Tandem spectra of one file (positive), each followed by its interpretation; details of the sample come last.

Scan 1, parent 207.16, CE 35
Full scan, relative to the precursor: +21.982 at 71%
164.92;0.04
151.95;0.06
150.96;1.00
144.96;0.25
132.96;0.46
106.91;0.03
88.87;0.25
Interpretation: Tentative composition C10H23O4+. This spectrum alone may not be enough to confirm it. RT 35 s.

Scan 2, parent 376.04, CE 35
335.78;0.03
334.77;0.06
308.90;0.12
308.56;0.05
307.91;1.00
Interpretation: Tentative composition C15H17Cl3N3O2+. This scan alone may not settle the call. RT 19 s.

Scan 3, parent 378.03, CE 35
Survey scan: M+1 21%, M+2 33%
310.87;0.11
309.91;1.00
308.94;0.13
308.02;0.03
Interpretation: Tentative composition C15H17Cl3N3O2+. What was isolated is the M+2 isotope of that ion. RT 76 s.

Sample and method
Organism listed for the study: Lotus japonicus
MS platform: LTQ-FT (Thermo Fisher Scientific)
Run details: ecotype: MG-20; organism: Lotus japonicus; tissue: stem
Study: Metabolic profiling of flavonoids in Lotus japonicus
